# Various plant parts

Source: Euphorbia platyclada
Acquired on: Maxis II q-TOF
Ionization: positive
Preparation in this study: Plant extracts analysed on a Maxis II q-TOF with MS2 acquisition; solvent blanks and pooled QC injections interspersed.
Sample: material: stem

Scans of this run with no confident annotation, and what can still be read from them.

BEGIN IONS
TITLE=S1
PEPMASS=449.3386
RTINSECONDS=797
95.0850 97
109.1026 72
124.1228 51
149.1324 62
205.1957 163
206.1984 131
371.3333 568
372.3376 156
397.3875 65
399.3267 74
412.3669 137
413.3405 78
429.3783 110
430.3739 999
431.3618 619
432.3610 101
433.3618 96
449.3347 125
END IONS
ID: Best ion formula, uncertain: C29H46NaO2+. This ion alone may not settle the call. Much of the strong signal is not assigned to this ion.

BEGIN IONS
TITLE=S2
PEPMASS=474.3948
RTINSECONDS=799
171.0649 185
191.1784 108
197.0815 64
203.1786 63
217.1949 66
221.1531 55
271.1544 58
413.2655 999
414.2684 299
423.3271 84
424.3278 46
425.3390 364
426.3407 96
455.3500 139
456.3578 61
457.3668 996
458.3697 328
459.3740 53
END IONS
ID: Ion C30H52NO3+, likely [M+NH4]+ of C30H48O3; structure open. Much of the strong signal is not assigned to this ion.

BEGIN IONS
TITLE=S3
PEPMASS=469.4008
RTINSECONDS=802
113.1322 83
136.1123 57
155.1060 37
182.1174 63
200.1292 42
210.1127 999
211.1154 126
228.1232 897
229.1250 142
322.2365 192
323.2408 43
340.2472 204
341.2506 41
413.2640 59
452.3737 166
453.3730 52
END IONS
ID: Ion C27H53N2O4+, likely [M+NH4]+ of C27H49NO4; structure open. (p = 0.75).
Peaks:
- m/z 113.1322 C8H17+
- m/z 136.1123 C9H14N+
- m/z 182.1174 C10H16NO2+
- m/z 200.1292 C10H18NO3+
- m/z 210.1127 C11H16NO3+
- m/z 228.1232 C11H18NO4+
- m/z 340.2472 C19H34NO4+
- m/z 452.3737 C27H50NO4+ (loss of NH3)
- m/z 453.3730 C26H49N2O4+ (loss of CH4)

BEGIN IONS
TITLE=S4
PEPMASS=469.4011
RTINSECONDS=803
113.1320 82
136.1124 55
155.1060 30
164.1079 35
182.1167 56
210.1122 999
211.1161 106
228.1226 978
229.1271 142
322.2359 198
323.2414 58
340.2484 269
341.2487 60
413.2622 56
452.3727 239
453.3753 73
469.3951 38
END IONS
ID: Ion C27H53N2O4+, likely [M+NH4]+ of C27H49NO4; structure open. (p = 0.75).
Peaks:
- m/z 113.1320 C8H17+
- m/z 136.1124 C9H14N+
- m/z 182.1167 C10H16NO2+
- m/z 210.1122 C11H16NO3+
- m/z 228.1226 C11H18NO4+
- m/z 340.2484 C19H34NO4+
- m/z 452.3727 C27H50NO4+ (loss of NH3)

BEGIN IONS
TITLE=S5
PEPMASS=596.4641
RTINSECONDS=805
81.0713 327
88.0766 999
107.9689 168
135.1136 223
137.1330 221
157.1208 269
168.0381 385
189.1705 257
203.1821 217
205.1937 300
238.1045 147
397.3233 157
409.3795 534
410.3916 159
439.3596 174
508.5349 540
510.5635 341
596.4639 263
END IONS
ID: Fragments with one fitting formula: 168.0381 C6H6N3O3+, 88.0766 C4H10NO+, 81.0713 C6H9+. No confident formula. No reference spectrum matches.

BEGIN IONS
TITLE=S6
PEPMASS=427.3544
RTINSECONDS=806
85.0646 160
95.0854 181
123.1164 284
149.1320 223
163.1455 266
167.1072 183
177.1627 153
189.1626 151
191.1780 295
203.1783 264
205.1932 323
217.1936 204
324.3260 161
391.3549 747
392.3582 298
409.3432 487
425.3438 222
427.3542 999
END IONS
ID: Best ion formula, uncertain: C29H47O2+. (p = 0.57).
Peaks:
- m/z 85.0646 C5H9O+
- m/z 95.0854 C7H11+
- m/z 167.1072 C10H15O2+
- m/z 205.1932 C15H25+
- m/z 217.1936 C16H25+
- m/z 409.3432 C29H45O+ (loss of H2O)
- m/z 427.3542 precursor

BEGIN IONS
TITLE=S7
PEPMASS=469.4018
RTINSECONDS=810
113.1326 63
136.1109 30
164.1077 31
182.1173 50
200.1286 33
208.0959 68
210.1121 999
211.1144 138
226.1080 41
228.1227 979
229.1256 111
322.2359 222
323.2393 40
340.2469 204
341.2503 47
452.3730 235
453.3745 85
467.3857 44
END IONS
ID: Ion C27H53N2O4+, likely [M+NH4]+ of C27H49NO4; structure open. This scan alone may not settle the call. (p = 0.70).
Peaks:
- m/z 113.1326 C8H17+
- m/z 182.1173 C10H16NO2+
- m/z 208.0959 C11H14NO3+
- m/z 210.1121 C11H16NO3+
- m/z 226.1080 C11H16NO4+
- m/z 228.1227 C11H18NO4+
- m/z 340.2469 C19H34NO4+
- m/z 452.3730 C27H50NO4+ (loss of NH3)

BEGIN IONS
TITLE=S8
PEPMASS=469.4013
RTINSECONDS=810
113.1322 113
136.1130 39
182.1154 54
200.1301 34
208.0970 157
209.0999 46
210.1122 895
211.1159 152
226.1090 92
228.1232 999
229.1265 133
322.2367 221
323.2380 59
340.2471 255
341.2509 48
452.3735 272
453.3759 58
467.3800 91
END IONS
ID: Ion C27H53N2O4+, likely [M+NH4]+ of C27H49NO4; structure open. This scan alone may not settle the call. (p = 0.70).
Peaks:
- m/z 113.1322 C8H17+
- m/z 182.1154 C10H16NO2+
- m/z 208.0970 C11H14NO3+
- m/z 210.1122 C11H16NO3+
- m/z 226.1090 C11H16NO4+
- m/z 228.1232 C11H18NO4+
- m/z 340.2471 C19H34NO4+
- m/z 452.3735 C27H50NO4+ (loss of NH3)

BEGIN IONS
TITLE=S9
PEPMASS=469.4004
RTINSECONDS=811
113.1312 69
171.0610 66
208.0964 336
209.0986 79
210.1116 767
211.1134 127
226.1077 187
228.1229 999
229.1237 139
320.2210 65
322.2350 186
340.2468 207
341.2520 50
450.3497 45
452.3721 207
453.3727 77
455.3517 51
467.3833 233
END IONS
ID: Best ion formula, uncertain: C27H53N2O4+. This scan alone may not settle the call. (p = 0.74).
Peaks:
- m/z 113.1312 C8H17+
- m/z 208.0964 C11H14NO3+
- m/z 210.1116 C11H16NO3+
- m/z 226.1077 C11H16NO4+
- m/z 228.1229 C11H18NO4+
- m/z 340.2468 C19H34NO4+
- m/z 452.3721 C27H50NO4+ (loss of NH3)

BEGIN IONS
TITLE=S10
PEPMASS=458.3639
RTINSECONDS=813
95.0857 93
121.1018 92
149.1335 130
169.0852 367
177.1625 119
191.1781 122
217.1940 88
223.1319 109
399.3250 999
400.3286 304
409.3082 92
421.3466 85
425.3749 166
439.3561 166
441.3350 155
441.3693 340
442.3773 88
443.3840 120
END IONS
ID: Best ion formula, uncertain: C29H48NO3+. This ion alone may not settle the call. (p = 0.54).
Peaks:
- m/z 95.0857 C7H11+
- m/z 169.0852 C9H13O3+
- m/z 217.1940 C16H25+
- m/z 223.1319 C13H19O3+
- m/z 399.3250 C27H43O2+ (loss of C2H5NO)
- m/z 409.3082 C28H41O2+ (loss of CH7NO)
- m/z 441.3350 C29H45O3+ (loss of NH3)

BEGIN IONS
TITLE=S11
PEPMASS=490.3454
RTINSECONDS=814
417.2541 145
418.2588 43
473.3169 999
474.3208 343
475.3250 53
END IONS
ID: Mass differences fit NH3 to 473.3169. Tentative formulas, best first: C31H44N3O2+ 0.16. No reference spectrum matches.

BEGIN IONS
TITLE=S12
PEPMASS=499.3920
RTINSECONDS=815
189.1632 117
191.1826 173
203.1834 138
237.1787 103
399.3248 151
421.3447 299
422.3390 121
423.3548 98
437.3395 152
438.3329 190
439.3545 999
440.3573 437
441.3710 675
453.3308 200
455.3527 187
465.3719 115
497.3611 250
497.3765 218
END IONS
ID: Mass differences fit C6H6 to 421.3447. No confident formula. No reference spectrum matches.

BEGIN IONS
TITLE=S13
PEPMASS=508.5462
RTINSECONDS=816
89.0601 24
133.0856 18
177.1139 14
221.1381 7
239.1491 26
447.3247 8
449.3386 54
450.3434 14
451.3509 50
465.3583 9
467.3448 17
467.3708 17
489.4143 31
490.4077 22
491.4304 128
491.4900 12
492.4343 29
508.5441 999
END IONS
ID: Fragments with one fitting formula: 89.0601 C4H9O2+. Often a marker: 89.0601 (polyethylene glycol unit); isomers are possible. No confident formula. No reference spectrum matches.

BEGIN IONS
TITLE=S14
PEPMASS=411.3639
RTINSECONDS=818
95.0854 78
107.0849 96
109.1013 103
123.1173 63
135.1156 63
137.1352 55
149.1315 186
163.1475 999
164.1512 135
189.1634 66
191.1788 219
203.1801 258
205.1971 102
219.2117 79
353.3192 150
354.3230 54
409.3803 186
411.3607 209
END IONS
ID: Best ion formula, uncertain: C29H47O+. (p = 0.59).
Peaks:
- m/z 95.0854 C7H11+
- m/z 107.0849 C8H11+
- m/z 109.1013 C8H13+
- m/z 205.1971 C15H25+
- m/z 219.2117 C16H27+
- m/z 353.3192 C26H41+ (loss of C3H6O)
- m/z 411.3607 precursor

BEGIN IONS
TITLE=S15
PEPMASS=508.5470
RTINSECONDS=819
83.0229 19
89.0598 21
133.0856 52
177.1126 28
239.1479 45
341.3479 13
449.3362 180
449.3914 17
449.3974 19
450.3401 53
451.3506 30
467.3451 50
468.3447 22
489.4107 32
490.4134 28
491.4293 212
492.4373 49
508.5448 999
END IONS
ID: Fragments with one fitting formula: 89.0598 C4H9O2+, 83.0229 C3H3N2O+. No confident formula. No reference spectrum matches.

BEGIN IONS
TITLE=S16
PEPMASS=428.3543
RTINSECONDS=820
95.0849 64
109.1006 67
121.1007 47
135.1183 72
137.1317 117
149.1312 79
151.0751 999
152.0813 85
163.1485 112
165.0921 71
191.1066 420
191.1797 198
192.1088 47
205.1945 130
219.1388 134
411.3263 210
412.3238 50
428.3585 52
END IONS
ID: [M+NH4]+ of C28H42O2; probably gamma-Tocotrienol, CC(C)=CCCC(C)=CCCC(C)=CCCC1(C)CCc2cc(O)c(C)c(C)c2O1 or a near isomer. (p = 0.77).
Peaks:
- m/z 95.0849 C7H11+
- m/z 109.1006 C8H13+
- m/z 151.0751 C9H11O2+
- m/z 165.0921 C10H13O2+
- m/z 191.1066 C12H15O2+
- m/z 205.1945 C15H25+
- m/z 219.1388 C14H19O2+
- m/z 411.3263 C28H43O2+ (loss of NH3)
- m/z 412.3238 C27H42NO2+ (loss of CH4)
Candidates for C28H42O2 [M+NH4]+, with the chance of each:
- 0.18 gamma-Tocotrienol, CC(C)=CCCC(C)=CCCC(C)=CCCC1(C)CCc2cc(O)c(C)c(C)c2O1
- 0.18 beta-Tocotrienol, CC(C)=CCCC(C)=CCCC(C)=CCCC1(C)CCc2c(C)c(O)cc(C)c2O1
- 0.04 CC(C)=CCCC(C)=CCCC(C)=CCCC1(C)CCc2c(cc(C)c(O)c2C)O1
- 0.03 COc1ccc2c(c1C)CCC(C)(CCC=C(C)CCC=C(C)CCC=C(C)C)O2
- 0.57 something else

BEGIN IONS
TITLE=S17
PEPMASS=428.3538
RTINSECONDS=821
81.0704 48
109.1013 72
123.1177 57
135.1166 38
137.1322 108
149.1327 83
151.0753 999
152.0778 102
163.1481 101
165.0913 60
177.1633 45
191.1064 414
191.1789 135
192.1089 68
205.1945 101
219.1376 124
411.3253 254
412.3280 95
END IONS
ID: [M+NH4]+ of C28H42O2; probably gamma-Tocotrienol, CC(C)=CCCC(C)=CCCC(C)=CCCC1(C)CCc2cc(O)c(C)c(C)c2O1 or a near isomer. (p = 0.78).
Peaks:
- m/z 81.0704 C6H9+
- m/z 109.1013 C8H13+
- m/z 151.0753 C9H11O2+
- m/z 165.0913 C10H13O2+
- m/z 191.1064 C12H15O2+
- m/z 205.1945 C15H25+
- m/z 219.1376 C14H19O2+
- m/z 411.3253 C28H43O2+ (loss of NH3)
Candidates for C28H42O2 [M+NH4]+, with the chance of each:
- 0.18 gamma-Tocotrienol, CC(C)=CCCC(C)=CCCC(C)=CCCC1(C)CCc2cc(O)c(C)c(C)c2O1
- 0.18 beta-Tocotrienol, CC(C)=CCCC(C)=CCCC(C)=CCCC1(C)CCc2c(C)c(O)cc(C)c2O1
- 0.04 CC(C)=CCCC(C)=CCCC(C)=CCCC1(C)CCc2c(cc(C)c(O)c2C)O1
- 0.03 COc1ccc2c(c1C)CCC(C)(CCC=C(C)CCC=C(C)CCC=C(C)C)O2
- 0.57 something else

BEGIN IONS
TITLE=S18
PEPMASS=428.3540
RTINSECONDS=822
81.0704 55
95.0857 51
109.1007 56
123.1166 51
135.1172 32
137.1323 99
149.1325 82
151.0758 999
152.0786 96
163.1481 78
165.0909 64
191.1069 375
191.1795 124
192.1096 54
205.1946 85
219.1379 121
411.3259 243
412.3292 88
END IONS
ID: [M+NH4]+ of C28H42O2; probably gamma-Tocotrienol, CC(C)=CCCC(C)=CCCC(C)=CCCC1(C)CCc2cc(O)c(C)c(C)c2O1 or a near isomer. (p = 0.78).
Peaks:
- m/z 81.0704 C6H9+
- m/z 95.0857 C7H11+
- m/z 109.1007 C8H13+
- m/z 151.0758 C9H11O2+
- m/z 165.0909 C10H13O2+
- m/z 191.1069 C12H15O2+
- m/z 205.1946 C15H25+
- m/z 219.1379 C14H19O2+
- m/z 411.3259 C28H43O2+ (loss of NH3)
Candidates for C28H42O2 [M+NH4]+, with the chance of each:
- 0.18 gamma-Tocotrienol, CC(C)=CCCC(C)=CCCC(C)=CCCC1(C)CCc2cc(O)c(C)c(C)c2O1
- 0.18 beta-Tocotrienol, CC(C)=CCCC(C)=CCCC(C)=CCCC1(C)CCc2c(C)c(O)cc(C)c2O1
- 0.04 CC(C)=CCCC(C)=CCCC(C)=CCCC1(C)CCc2c(cc(C)c(O)c2C)O1
- 0.03 COc1ccc2c(c1C)CCC(C)(CCC=C(C)CCC=C(C)CCC=C(C)C)O2
- 0.57 something else

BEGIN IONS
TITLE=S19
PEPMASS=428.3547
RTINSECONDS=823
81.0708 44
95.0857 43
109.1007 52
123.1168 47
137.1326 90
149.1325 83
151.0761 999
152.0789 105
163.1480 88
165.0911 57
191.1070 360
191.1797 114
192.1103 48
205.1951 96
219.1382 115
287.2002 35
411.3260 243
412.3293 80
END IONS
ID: [M+NH4]+ of C28H42O2; probably gamma-Tocotrienol, CC(C)=CCCC(C)=CCCC(C)=CCCC1(C)CCc2cc(O)c(C)c(C)c2O1 or a near isomer. (p = 0.78).
Peaks:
- m/z 81.0708 C6H9+
- m/z 95.0857 C7H11+
- m/z 109.1007 C8H13+
- m/z 151.0761 C9H11O2+
- m/z 165.0911 C10H13O2+
- m/z 191.1070 C12H15O2+
- m/z 205.1951 C15H25+
- m/z 219.1382 C14H19O2+
- m/z 411.3260 C28H43O2+ (loss of NH3)
Candidates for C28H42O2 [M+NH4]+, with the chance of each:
- 0.18 gamma-Tocotrienol, CC(C)=CCCC(C)=CCCC(C)=CCCC1(C)CCc2cc(O)c(C)c(C)c2O1
- 0.18 beta-Tocotrienol, CC(C)=CCCC(C)=CCCC(C)=CCCC1(C)CCc2c(C)c(O)cc(C)c2O1
- 0.04 CC(C)=CCCC(C)=CCCC(C)=CCCC1(C)CCc2c(cc(C)c(O)c2C)O1
- 0.03 COc1ccc2c(c1C)CCC(C)(CCC=C(C)CCC=C(C)CCC=C(C)C)O2
- 0.57 something else

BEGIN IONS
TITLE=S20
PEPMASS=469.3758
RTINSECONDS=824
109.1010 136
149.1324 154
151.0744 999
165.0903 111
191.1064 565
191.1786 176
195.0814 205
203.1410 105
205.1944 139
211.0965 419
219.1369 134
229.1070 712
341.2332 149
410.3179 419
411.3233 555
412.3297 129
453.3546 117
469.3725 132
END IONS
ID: Best ion formula, uncertain: C30H49N2O2+. This ion alone may not settle the call. (p = 0.68).
Peaks:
- m/z 109.1010 C8H13+
- m/z 151.0744 C9H11O2+
- m/z 165.0903 C10H13O2+
- m/z 191.1064 C12H15O2+
- m/z 195.0814 C14H11O+
- m/z 203.1410 C14H19O+
- m/z 205.1944 C15H25+
- m/z 219.1369 C14H19O2+
- m/z 411.3233 C28H43O2+ (loss of C2H6N2)
- m/z 469.3725 precursor

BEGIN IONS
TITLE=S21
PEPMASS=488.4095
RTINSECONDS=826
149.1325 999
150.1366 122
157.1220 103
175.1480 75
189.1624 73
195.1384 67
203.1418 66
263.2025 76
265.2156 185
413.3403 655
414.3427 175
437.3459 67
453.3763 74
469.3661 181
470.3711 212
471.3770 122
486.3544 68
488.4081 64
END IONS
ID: Best ion formula, uncertain: C31H54NO3+. (p = 0.65).
Peaks:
- m/z 157.1220 C9H17O2+
- m/z 175.1480 C13H19+
- m/z 195.1384 C12H19O2+
- m/z 203.1418 C14H19O+
- m/z 263.2025 C17H27O2+
- m/z 265.2156 C17H29O2+
- m/z 413.3403 C28H45O2+ (loss of C3H9NO)
- m/z 453.3763 C31H49O2+ (loss of H2O + NH3)
- m/z 471.3770 C31H51O3+ (loss of NH3)
- m/z 488.4081 precursor

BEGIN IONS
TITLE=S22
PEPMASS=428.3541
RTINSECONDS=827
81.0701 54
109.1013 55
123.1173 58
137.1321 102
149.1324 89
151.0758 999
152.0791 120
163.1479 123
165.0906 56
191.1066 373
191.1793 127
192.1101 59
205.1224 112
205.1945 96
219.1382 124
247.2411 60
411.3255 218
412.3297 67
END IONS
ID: [M+NH4]+ of C28H42O2; probably gamma-Tocotrienol, CC(C)=CCCC(C)=CCCC(C)=CCCC1(C)CCc2cc(O)c(C)c(C)c2O1 or a near isomer. (p = 0.78).
Peaks:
- m/z 81.0701 C6H9+
- m/z 109.1013 C8H13+
- m/z 151.0758 C9H11O2+
- m/z 165.0906 C10H13O2+
- m/z 191.1066 C12H15O2+
- m/z 205.1224 C13H17O2+
- m/z 205.1945 C15H25+
- m/z 219.1382 C14H19O2+
- m/z 247.2411 C18H31+
- m/z 411.3255 C28H43O2+ (loss of NH3)
Candidates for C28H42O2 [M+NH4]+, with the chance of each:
- 0.18 gamma-Tocotrienol, CC(C)=CCCC(C)=CCCC(C)=CCCC1(C)CCc2cc(O)c(C)c(C)c2O1
- 0.18 beta-Tocotrienol, CC(C)=CCCC(C)=CCCC(C)=CCCC1(C)CCc2c(C)c(O)cc(C)c2O1
- 0.04 CC(C)=CCCC(C)=CCCC(C)=CCCC1(C)CCc2c(cc(C)c(O)c2C)O1
- 0.03 COc1ccc2c(c1C)CCC(C)(CCC=C(C)CCC=C(C)CCC=C(C)C)O2
- 0.57 something else

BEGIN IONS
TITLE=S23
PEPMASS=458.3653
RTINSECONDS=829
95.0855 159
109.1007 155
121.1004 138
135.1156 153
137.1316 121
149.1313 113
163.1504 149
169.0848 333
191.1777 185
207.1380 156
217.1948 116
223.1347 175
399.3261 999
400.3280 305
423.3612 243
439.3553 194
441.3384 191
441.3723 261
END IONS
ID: Ion C29H48NO3+, likely [M+NH4]+ of C29H44O3; structure open. This scan alone may not settle the call. (p = 0.71).
Peaks:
- m/z 95.0855 C7H11+
- m/z 109.1007 C8H13+
- m/z 169.0848 C9H13O3+
- m/z 207.1380 C13H19O2+
- m/z 217.1948 C16H25+
- m/z 399.3261 C27H43O2+ (loss of C2H5NO)
- m/z 441.3384 C29H45O3+ (loss of NH3)
Candidates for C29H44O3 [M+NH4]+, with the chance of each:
- 0.25 Vatiquinone, CC(C)=CCCC(C)=CCCC(C)=CCCC(C)(O)CCC1=C(C)C(=O)C(C)=C(C)C1=O
- 0.05 CC(C)=CCCC(C)=CCCC(C)=CCCC1(C)CCc2c(CO)c(O)c(C)c(C)c2O1
- 0.03 13'-hydroxy-alpha-tocotrienol, CC(=CCCC(C)=CCCC(C)=CCCC1(C)CCc2c(C)c(O)c(C)c(C)c2O1)CO
- 0.67 something else

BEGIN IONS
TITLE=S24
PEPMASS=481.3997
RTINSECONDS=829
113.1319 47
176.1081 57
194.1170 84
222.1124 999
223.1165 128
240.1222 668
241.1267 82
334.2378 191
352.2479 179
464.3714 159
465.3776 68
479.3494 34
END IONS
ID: Ion C28H53N2O4+, likely [M+NH4]+ of C28H49NO4; structure open. (p = 0.86).
Peaks:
- m/z 113.1319 C8H17+
- m/z 176.1081 C11H14NO+
- m/z 194.1170 C11H16NO2+
- m/z 222.1124 C12H16NO3+
- m/z 240.1222 C12H18NO4+
- m/z 352.2479 C20H34NO4+
- m/z 464.3714 C28H50NO4+ (loss of NH3)

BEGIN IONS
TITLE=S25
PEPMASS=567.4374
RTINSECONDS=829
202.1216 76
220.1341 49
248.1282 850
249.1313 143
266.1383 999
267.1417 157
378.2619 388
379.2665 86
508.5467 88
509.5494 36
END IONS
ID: Ion C32H59N2O6+, likely [M+NH4]+ of C32H55NO6; structure open. (p = 0.74).
Peaks:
- m/z 202.1216 C13H16NO+
- m/z 220.1341 C13H18NO2+
- m/z 248.1282 C14H18NO3+
- m/z 266.1383 C14H20NO4+
- m/z 378.2619 C22H36NO4+
